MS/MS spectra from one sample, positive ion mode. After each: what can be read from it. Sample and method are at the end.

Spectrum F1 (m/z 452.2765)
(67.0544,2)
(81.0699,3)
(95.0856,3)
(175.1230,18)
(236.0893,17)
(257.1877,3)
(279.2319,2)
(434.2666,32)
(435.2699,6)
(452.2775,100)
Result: Likely Antibiotic PF 1052, CCC(C)C1C(=O)C(=C(O)C2C3C(C)CC(C)CC3C=CC2C2(C)OC2C)C(=O)N1C or a close isomer (C26H39NO4, [M+Na]+). Confidence 0.82. Elutes at 6.2 min.
Peaks: 67.0544 = C5H7+; 81.0699 = C6H9+; 95.0856 = C7H11+; 236.0893 = C10H15NNaO4+; 257.1877 = C16H26NaO+; 279.2319 = C18H31O2+; 434.2666 = C26H37NNaO3+ loss of H2O; 452.2775 = C26H39NNaO4+ (precursor)
Possible structures for C26H39NO4 [M+Na]+ (probability): 0.43 Antibiotic PF 1052, CCC(C)C1C(=O)C(=C(O)C2C3C(C)CC(C)CC3C=CC2C2(C)OC2C)C(=O)N1C; 0.05 CC1=CC2CC(C)CC(C)C2C(C(=O)C2=C(O)C(C(C)C)N(C)C2=O)C1C1(C)OC1C; 0.03 Trichobotrysin A, CCC(C)C1C(=O)C(=C(O)C2C3C(C)CCCC3C=C(C)C2C2(C)OC2C)C(=O)N1C; 0.49 none of these

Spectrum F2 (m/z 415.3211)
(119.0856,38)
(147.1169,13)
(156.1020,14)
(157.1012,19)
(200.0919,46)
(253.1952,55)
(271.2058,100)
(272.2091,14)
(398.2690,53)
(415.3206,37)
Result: [M+H]+ of C27H42O3; best candidate, uncertain: diosgenin, CC1CCC2(OC1)OC1CC3C4CC=C5CC(O)CCC5(C)C4CCC3(C)C1C2C. Confidence 0.53. Elutes at 6.3 min.
Peaks: 119.0856 = C9H11+; 147.1169 = C11H15+; 157.1012 = C12H13+; 253.1952 = C19H25+; 271.2058 = C19H27O+; 415.3206 = C27H43O3+ (precursor)
Possible structures for C27H42O3 [M+H]+ (probability): 0.53 diosgenin, CC1CCC2(OC1)OC1CC3C4CC=C5CC(O)CCC5(C)C4CCC3(C)C1C2C; 0.05 CC1CCC2(OC1)OC1CC3C4CC(O)C5CC=CCC5(C)C4CCC3(C)C1C2C; 0.04 Pseudodiosgenin, CC1=C(CCC(C)CO)OC2CC3C4CC=C5CC(O)CCC5(C)C4CCC3(C)C12; 0.38 none of these

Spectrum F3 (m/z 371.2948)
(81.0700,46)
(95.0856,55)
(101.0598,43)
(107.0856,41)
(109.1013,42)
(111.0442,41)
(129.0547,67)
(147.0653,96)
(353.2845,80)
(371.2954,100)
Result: Ion formula C25H39O2+; adduct and structure open. Confidence 0.99. Elutes at 6.3 min.
Peaks: 81.0700 = C6H9+; 95.0856 = C7H11+; 101.0598 = C5H9O2+; 107.0856 = C8H11+; 109.1013 = C8H13+; 111.0442 = C6H7O2+; 353.2845 = C25H37O+ loss of H2O; 371.2954 = C25H39O2+ (precursor)

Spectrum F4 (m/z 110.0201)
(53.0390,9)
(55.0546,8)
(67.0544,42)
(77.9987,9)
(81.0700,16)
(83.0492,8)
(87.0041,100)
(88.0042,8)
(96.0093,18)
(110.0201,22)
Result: Probably not a sample metabolite as such: magnesium adduct ion, MgC2H4N3O+. A better scan would help confirm this. Confidence 0.89. Elutes at 6.4 min.

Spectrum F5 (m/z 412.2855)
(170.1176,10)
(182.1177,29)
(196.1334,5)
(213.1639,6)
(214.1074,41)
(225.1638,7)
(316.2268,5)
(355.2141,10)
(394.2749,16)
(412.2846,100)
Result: Ion formula C26H38NO3+; adduct and structure open. Class: Prenol lipids. Confidence 0.99. Elutes at 6.4 min.
Peaks: 170.1176 = C9H16NO2+; 182.1177 = C10H16NO2+; 196.1334 = C11H18NO2+; 213.1639 = C16H21+; 225.1638 = C17H21+; 316.2268 = C20H30NO2+ loss of C6H8O; 355.2141 = C22H29NO3+•; 394.2749 = C26H36NO2+ loss of H2O; 412.2846 = C26H38NO3+ (precursor)

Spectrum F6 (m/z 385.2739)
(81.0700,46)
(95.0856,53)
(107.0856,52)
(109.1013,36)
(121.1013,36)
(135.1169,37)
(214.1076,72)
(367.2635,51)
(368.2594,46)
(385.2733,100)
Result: Ion formula C25H37O3+; adduct and structure open. Confidence 0.93. Elutes at 6.4 min.
Peaks: 81.0700 = C6H9+; 95.0856 = C7H11+; 107.0856 = C8H11+; 109.1013 = C8H13+; 121.1013 = C9H13+; 135.1169 = C10H15+; 367.2635 = C25H35O2+ loss of H2O; 385.2733 = C25H37O3+ (precursor)

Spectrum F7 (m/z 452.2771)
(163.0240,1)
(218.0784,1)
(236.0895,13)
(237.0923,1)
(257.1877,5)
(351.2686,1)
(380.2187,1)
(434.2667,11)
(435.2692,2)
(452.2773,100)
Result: Tentatively Antibiotic PF 1052, CCC(C)C1C(=O)C(=C(O)C2C3C(C)CC(C)CC3C=CC2C2(C)OC2C)C(=O)N1C or a related isomer (C26H39NO4, [M+Na]+). Class: Pyrrolidines. Confidence 0.54. Elutes at 6.4 min.
Peaks: 218.0784 = C10H13NNaO3+; 236.0895 = C10H15NNaO4+; 257.1877 = C16H26NaO+; 380.2187 = C22H31NNaO3+ loss of C4H8O; 434.2667 = C26H37NNaO3+ loss of H2O; 452.2773 = C26H39NNaO4+ (precursor)
Possible structures for C26H39NO4 [M+Na]+ (probability): 0.54 Antibiotic PF 1052, CCC(C)C1C(=O)C(=C(O)C2C3C(C)CC(C)CC3C=CC2C2(C)OC2C)C(=O)N1C; 0.04 C=C(C(C)O)C1C=CC2CC(C)CC(C)C2C1C(O)=C1C(=O)C(C(C)CC)N(C)C1=O; 0.04 Trichobotrysin A, CCC(C)C1C(=O)C(=C(O)C2C3C(C)CCCC3C=C(C)C2C2(C)OC2C)C(=O)N1C; 0.38 none of these

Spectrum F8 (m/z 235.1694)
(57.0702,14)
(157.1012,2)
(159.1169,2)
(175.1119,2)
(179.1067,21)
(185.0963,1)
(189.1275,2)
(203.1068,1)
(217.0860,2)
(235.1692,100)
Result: [M+H]+ of C15H22O2, probably 3,5-Ditert-butyl-4-hydroxybenzaldehyde, CC(C)(C)c1cc(C=O)cc(C(C)(C)C)c1O. Confidence 0.83. Elutes at 6.5 min.
Peaks: 57.0702 = C4H9+ from *C(C)(C)C; 157.1012 = C12H13+ loss of C3H10O2; 159.1169 = C12H15+ loss of C3H8O2; 175.1119 = C12H15O+ loss of C3H8O; 179.1067 = C11H15O2+ from *c1cc(C=O)cc(C(C)(C)C)c1O; 189.1275 = C13H17O+ loss of C2H6O; 235.1692 = C15H23O2+ (precursor)
Possible structures for C15H22O2 [M+H]+ (probability): 0.83 3,5-Ditert-butyl-4-hydroxybenzaldehyde, CC(C)(C)c1cc(C=O)cc(C(C)(C)C)c1O; 0.06 3,5-Di-tert-butylsalicylaldehyde, CC(C)(C)c1cc(C=O)c(O)c(C(C)(C)C)c1; 0.11 none of these

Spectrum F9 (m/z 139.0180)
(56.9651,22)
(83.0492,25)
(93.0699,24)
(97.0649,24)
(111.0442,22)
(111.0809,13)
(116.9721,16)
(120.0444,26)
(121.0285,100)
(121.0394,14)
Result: Probably not a sample metabolite as such: calcium adduct ion, CaC4H7N2O+. A better scan would help confirm this. Confidence 0.77. Elutes at 6.6 min.

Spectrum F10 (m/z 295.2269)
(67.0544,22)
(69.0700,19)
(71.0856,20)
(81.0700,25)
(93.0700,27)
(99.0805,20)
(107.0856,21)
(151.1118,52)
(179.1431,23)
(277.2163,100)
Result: Tentatively the lipid FA 18:3;O (C18H30O3, [M+H]+). Confidence 0.56. Elutes at 6.8 min.
Peaks: 67.0544 = C5H7+; 69.0700 = C5H9+; 71.0856 = C5H11+; 81.0700 = C6H9+; 93.0700 = C7H9+; 99.0805 = C6H11O+; 107.0856 = C8H11+; 151.1118 = C10H15O+; 179.1431 = C12H19O+; 277.2163 = C18H29O2+ loss of H2O

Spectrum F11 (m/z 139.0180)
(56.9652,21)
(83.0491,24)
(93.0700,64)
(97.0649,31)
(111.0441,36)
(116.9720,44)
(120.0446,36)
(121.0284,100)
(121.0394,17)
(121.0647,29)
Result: No annotation. Elutes at 7.0 min.

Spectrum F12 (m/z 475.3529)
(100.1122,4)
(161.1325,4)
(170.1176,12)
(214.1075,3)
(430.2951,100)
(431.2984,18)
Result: Ion formula probably C28H47N2O4+. Confidence 0.63. Elutes at 7.3 min.
Peaks: 170.1176 = C9H16NO2+; 430.2951 = C26H40NO4+ loss of C2H7N

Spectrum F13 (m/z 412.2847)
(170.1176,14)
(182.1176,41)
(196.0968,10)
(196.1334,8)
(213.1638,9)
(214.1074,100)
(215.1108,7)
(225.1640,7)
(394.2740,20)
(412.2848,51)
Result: Ion formula C26H38NO3+; adduct and structure open. Elutes at 7.3 min.

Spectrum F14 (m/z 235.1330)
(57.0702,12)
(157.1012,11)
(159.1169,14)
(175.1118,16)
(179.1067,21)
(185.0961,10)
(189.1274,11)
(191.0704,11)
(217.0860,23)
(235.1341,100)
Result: C14H19O3+; most likely C14H18O3 as [M+H]+. No structure assigned. Class: Pyrans. Confidence 0.89. Elutes at 7.3 min.
Peaks: 57.0702 = C4H9+; 157.1012 = C12H13+ loss of C2H6O3; 159.1169 = C12H15+ loss of C2H4O3; 175.1118 = C12H15O+ loss of C2H4O2; 179.1067 = C11H15O2+ loss of C3H4O; 185.0961 = C13H13O+ loss of CH6O2; 189.1274 = C13H17O+ loss of CH2O2; 191.0704 = C11H11O3+ loss of C3H8; 235.1341 = C14H19O3+ (precursor)
Possible structures for C14H18O3 [M+H]+ (probability): 0.28 Phomenin B, CC=C(C)C=C(C)c1cc(OC)c(C)c(=O)o1; 0.14 CC=C(C)C=C(C)c1oc(=O)cc(OC)c1C; 0.04 CCC=C(C)C=Cc1cc(OC)c(C)c(=O)o1; 0.54 none of these

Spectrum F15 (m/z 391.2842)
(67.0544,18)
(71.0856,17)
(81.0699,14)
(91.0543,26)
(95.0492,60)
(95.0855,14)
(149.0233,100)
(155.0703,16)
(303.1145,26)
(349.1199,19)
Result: C24H39O4+; most likely C24H38O4 as [M+H]+. No structure assigned. Confidence 0.82. Elutes at 7.3 min.
Peaks: 67.0544 = C5H7+; 71.0856 = C5H11+; 81.0699 = C6H9+; 91.0543 = C7H7+; 95.0492 = C6H7O+; 95.0855 = C7H11+; 149.0233 = C8H5O3+; 155.0703 = C8H11O3+
Possible structures (probability): 0.07 CC(=O)OC=CC(=COC(C)=O)CCC=C(C)CCCC(C)CCC=C(C)C as [M+H]+ (in silico); 0.04 Butaprost, CCCC1(C(O)CC=CC2C(O)CC(=O)C2CCCCCCC(=O)OC)CCC1 as [M+H-H2O]+; 0.03 CCCCCCC=CC1C=CC(CCC)C1CC=C=CCC(O)(O)C(=O)OC as [M+H]+; 0.86 none of these

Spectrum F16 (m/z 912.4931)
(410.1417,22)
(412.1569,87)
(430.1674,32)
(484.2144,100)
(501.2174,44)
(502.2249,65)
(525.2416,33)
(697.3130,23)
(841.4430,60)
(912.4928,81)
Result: Unknown. Elutes at 7.4 min.

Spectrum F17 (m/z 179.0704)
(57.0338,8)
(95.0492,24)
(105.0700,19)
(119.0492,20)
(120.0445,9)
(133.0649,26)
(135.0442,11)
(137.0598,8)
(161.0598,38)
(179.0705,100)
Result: C10H11O3+; most likely C10H10O3 as [M+H]+. No structure assigned. Confidence 0.86. Elutes at 7.4 min.
Peaks: 57.0338 = C3H5O+; 95.0492 = C6H7O+ loss of C4H4O2; 105.0700 = C8H9+ loss of C2H2O3; 119.0492 = C8H7O+ loss of C2H4O2; 133.0649 = C9H9O+ loss of CH2O2; 135.0442 = C8H7O2+ loss of C2H4O; 137.0598 = C8H9O2+ loss of C2H2O; 161.0598 = C10H9O2+ loss of H2O; 179.0705 = C10H11O3+ (precursor)

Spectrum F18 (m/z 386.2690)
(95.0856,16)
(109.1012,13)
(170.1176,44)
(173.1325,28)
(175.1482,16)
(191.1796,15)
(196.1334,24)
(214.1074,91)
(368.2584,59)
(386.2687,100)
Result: C24H36NO3+; most likely C24H35NO3 as [M+H]+. No structure assigned. Confidence 0.90. Elutes at 7.4 min.
Peaks: 95.0856 = C7H11+; 109.1012 = C8H13+; 170.1176 = C9H16NO2+; 173.1325 = C13H17+; 175.1482 = C13H19+; 191.1796 = C14H23+; 196.1334 = C11H18NO2+; 368.2584 = C24H34NO2+ loss of H2O; 386.2687 = C24H36NO3+ (precursor)

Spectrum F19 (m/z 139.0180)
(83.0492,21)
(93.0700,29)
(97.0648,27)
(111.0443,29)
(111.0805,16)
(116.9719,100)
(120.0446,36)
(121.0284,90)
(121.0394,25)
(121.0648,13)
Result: No annotation. Elutes at 7.5 min.

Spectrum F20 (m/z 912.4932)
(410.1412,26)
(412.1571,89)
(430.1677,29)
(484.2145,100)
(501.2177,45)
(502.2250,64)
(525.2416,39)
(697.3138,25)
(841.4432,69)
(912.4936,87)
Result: No annotation. Elutes at 7.5 min.

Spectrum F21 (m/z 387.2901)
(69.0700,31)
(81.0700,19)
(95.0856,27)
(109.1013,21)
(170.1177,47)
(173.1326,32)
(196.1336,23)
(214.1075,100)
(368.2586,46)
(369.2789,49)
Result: C25H39O3+; most likely C25H38O3 as [M+H]+. No structure assigned. Confidence 0.85. Elutes at 7.6 min.
Peaks: 69.0700 = C5H9+; 81.0700 = C6H9+; 95.0856 = C7H11+; 109.1013 = C8H13+; 173.1326 = C13H17+; 369.2789 = C25H37O2+ loss of H2O
Possible structures for C25H38O3 [M+H]+ (probability): 0.11 6-epi-ophiobolin C, CC(C)=CCCC(C)C1CCC2(C)CC3C(C(=O)CC3(C)O)C(C=O)=CCC12; 0.89 none of these

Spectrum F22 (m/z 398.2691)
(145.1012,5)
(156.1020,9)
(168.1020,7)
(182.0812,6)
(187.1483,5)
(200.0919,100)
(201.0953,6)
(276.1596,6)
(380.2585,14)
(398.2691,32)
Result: Ion formula probably C25H36NO3+. Much of the strong signal is not assigned to this ion. Elutes at 7.6 min.

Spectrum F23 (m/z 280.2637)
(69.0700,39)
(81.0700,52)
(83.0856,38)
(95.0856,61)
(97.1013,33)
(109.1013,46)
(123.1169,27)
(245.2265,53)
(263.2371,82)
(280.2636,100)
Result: Tentatively the lipid FA 18:2 amide (C18H33NO, [M+H]+). Confidence 0.66. Elutes at 7.6 min.
Peaks: 69.0700 = C5H9+; 81.0700 = C6H9+; 83.0856 = C6H11+; 95.0856 = C7H11+; 97.1013 = C7H13+; 109.1013 = C8H13+; 123.1169 = C9H15+; 245.2265 = C18H29+ loss of H2O + NH3; 263.2371 = C18H31O+ loss of NH3; 280.2636 = C18H34NO+ (precursor)

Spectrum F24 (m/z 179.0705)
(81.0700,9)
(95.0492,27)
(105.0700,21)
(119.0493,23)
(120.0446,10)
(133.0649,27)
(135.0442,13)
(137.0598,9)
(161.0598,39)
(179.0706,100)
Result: C10H11O3+; most likely C10H10O3 as [M+H]+. No structure assigned. Confidence 0.86. Elutes at 7.6 min.
Peaks: 81.0700 = C6H9+ loss of C4H2O3; 95.0492 = C6H7O+ loss of C4H4O2; 105.0700 = C8H9+ loss of C2H2O3; 119.0493 = C8H7O+ loss of C2H4O2; 133.0649 = C9H9O+ loss of CH2O2; 135.0442 = C8H7O2+ loss of C2H4O; 137.0598 = C8H9O2+ loss of C2H2O; 161.0598 = C10H9O2+ loss of H2O; 179.0706 = C10H11O3+ (precursor)

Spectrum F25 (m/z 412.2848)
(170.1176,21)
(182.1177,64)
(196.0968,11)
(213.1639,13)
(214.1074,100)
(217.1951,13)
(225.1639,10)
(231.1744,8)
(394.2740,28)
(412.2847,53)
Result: Ion formula C26H38NO3+; adduct and structure open. Class: Prenol lipids. Confidence 0.99. Elutes at 7.6 min.
Peaks: 170.1176 = C9H16NO2+; 182.1177 = C10H16NO2+; 196.0968 = C10H14NO3+; 213.1639 = C16H21+; 217.1951 = C16H25+; 225.1639 = C17H21+; 231.1744 = C16H23O+; 394.2740 = C26H36NO2+ loss of H2O; 412.2847 = C26H38NO3+ (precursor)

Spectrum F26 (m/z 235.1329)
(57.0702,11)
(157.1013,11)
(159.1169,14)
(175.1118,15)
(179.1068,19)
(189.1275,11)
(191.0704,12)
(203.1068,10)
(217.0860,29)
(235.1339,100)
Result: C14H19O3+; most likely C14H18O3 as [M+H]+. No structure assigned. Class: Pyrans. Confidence 0.88. Elutes at 7.6 min.
Peaks: 57.0702 = C4H9+; 157.1013 = C12H13+ loss of C2H6O3; 159.1169 = C12H15+ loss of C2H4O3; 175.1118 = C12H15O+ loss of C2H4O2; 179.1068 = C11H15O2+ loss of C3H4O; 189.1275 = C13H17O+ loss of CH2O2; 191.0704 = C11H11O3+ loss of C3H8; 203.1068 = C13H15O2+ loss of CH4O; 235.1339 = C14H19O3+ (precursor)
Possible structures for C14H18O3 [M+H]+ (probability): 0.28 Phomenin B, CC=C(C)C=C(C)c1cc(OC)c(C)c(=O)o1; 0.14 CC=C(C)C=C(C)c1oc(=O)cc(OC)c1C; 0.04 CCC=C(C)C=Cc1cc(OC)c(C)c(=O)o1; 0.54 none of these

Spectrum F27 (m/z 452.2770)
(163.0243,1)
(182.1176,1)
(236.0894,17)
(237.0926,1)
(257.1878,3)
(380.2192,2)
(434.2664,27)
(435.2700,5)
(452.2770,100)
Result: Likely Antibiotic PF 1052, CCC(C)C1C(=O)C(=C(O)C2C3C(C)CC(C)CC3C=CC2C2(C)OC2C)C(=O)N1C or a close isomer (C26H39NO4, [M+Na]+). Class: Pyrrolidines. Confidence 0.89. Elutes at 7.7 min.
Peaks: 236.0894 = C10H15NNaO4+; 257.1878 = C16H26NaO+; 380.2192 = C22H31NNaO3+ loss of C4H8O; 434.2664 = C26H37NNaO3+ loss of H2O; 452.2770 = C26H39NNaO4+ (precursor)
Possible structures for C26H39NO4 [M+Na]+ (probability): 0.35 Antibiotic PF 1052, CCC(C)C1C(=O)C(=C(O)C2C3C(C)CC(C)CC3C=CC2C2(C)OC2C)C(=O)N1C; 0.04 C=C(C(C)O)C1C=CC2CC(C)CC(C)C2C1C(O)=C1C(=O)C(C(C)CC)N(C)C1=O; 0.04 Trichobotrysin A, CCC(C)C1C(=O)C(=C(O)C2C3C(C)CCCC3C=C(C)C2C2(C)OC2C)C(=O)N1C; 0.57 none of these

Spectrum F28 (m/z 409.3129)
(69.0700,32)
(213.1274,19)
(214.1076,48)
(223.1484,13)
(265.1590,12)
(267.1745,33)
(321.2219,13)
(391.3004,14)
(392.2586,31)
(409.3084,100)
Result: Low-mass fragments fit 69.0700 C5H9+. Elutes at 7.7 min.

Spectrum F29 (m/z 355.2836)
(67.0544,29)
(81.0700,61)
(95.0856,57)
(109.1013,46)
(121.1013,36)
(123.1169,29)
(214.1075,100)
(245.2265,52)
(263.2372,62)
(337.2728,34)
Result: Ion formula C21H39O4+; adduct and structure open. Confidence 1.00. Elutes at 7.7 min.
Peaks: 67.0544 = C5H7+; 81.0700 = C6H9+; 95.0856 = C7H11+; 109.1013 = C8H13+; 121.1013 = C9H13+; 123.1169 = C9H15+; 245.2265 = C18H29+; 263.2372 = C18H31O+ loss of C3H8O3; 337.2728 = C21H37O3+ loss of H2O

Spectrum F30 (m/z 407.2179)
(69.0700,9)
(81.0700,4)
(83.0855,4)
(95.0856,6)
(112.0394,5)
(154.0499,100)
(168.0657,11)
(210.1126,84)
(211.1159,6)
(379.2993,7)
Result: Ion formula probably C24H32NaO4+. Another ion of the same compound would help confirm this. Much of the strong signal is not assigned to this ion. Elutes at 7.7 min.

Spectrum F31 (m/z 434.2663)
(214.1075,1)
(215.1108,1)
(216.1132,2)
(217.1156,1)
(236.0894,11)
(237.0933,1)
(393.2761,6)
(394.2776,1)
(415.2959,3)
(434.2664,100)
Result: Ion formula C26H37NNaO3+; adduct and structure open. Another ion of the same compound would help confirm this. Elutes at 7.7 min.

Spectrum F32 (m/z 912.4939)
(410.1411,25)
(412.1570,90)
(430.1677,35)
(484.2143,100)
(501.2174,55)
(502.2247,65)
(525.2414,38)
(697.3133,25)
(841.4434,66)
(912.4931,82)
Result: Unknown. Elutes at 7.7 min.

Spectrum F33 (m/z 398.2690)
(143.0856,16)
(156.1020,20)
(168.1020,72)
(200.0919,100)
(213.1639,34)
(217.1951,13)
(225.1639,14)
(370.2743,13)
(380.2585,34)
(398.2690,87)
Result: Ion formula probably C25H36NO3+. Confidence 0.59. Elutes at 7.8 min.
Peaks: 143.0856 = C11H11+; 156.1020 = C8H14NO2+; 168.1020 = C9H14NO2+; 213.1639 = C16H21+; 217.1951 = C16H25+; 225.1639 = C17H21+; 370.2743 = C24H36NO2+ loss of CO; 380.2585 = C25H34NO2+ loss of H2O; 398.2690 = C25H36NO3+ (precursor)
Possible structures (probability): 0.14 CC1CC(C)C2C(C=CC(C3(C)OC3C)C2C(=O)C2=C(O)C(C(C)C)N(C)C2=O)C1 as [M+H-H2O]+; 0.04 CC=C(C)C1C(C)=CC2C=CCC(C)C2C1C(O)=C1C(=O)C(C(C)C)N(C)C1=O as [M+H]+ (in silico); 0.82 none of these

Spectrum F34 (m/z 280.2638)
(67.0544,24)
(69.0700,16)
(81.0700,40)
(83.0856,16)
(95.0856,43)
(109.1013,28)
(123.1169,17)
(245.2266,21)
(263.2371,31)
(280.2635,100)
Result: Tentatively the lipid FA 18:2 amide (C18H33NO, [M+H]+). Confidence 0.66. Elutes at 7.8 min.
Peaks: 67.0544 = C5H7+; 69.0700 = C5H9+; 81.0700 = C6H9+; 83.0856 = C6H11+; 95.0856 = C7H11+; 109.1013 = C8H13+; 123.1169 = C9H15+; 245.2266 = C18H29+ loss of H2O + NH3; 263.2371 = C18H31O+ loss of NH3; 280.2635 = C18H34NO+ (precursor)

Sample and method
Source: Alternaria
Mass spectrometer: Q Exactive
Time: 3 weeks
Extract: ethyl acetate
Material: fungal culture extract
Method: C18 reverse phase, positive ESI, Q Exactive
Project: Chemical and Genetic Fungal Diversity
